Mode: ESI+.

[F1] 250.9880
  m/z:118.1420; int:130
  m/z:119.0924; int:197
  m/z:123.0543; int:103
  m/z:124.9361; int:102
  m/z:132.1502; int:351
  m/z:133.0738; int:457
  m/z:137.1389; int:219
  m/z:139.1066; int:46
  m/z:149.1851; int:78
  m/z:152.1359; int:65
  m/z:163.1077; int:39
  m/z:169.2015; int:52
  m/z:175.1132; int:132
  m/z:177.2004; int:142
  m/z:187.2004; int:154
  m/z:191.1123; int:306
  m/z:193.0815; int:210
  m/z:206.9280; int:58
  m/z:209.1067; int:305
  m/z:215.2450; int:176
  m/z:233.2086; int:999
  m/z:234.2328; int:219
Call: Reads as inorganic or metal-containing ion. This scan alone may not settle the call. Elutes at 4711 s.

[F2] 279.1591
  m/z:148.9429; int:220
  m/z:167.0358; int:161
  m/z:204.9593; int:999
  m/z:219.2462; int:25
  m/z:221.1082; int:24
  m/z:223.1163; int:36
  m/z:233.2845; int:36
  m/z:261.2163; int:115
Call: Ion formula C16H23O4+; adduct and structure open. This scan alone may not settle the call. Much of the strong signal is not assigned to this ion. Elutes at 4717 s.

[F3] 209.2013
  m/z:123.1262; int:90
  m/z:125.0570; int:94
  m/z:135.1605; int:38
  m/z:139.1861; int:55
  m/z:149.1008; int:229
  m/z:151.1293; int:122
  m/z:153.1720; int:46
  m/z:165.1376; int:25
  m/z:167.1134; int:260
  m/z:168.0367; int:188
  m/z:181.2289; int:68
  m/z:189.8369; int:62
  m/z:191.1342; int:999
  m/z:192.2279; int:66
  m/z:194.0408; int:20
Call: Ion formula C13H25N2+; adduct and structure open. This scan alone may not settle the call. Much of the strong signal is not assigned to this ion. Elutes at 4720 s.

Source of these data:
Organism: Homo sapiens
MS platform: LTQ Orbitrap Velos
Treatment: icMERS-CoV infection
Time: 0 h
Method: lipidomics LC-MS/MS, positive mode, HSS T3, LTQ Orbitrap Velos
Material: primary lung fibroblasts
Dataset: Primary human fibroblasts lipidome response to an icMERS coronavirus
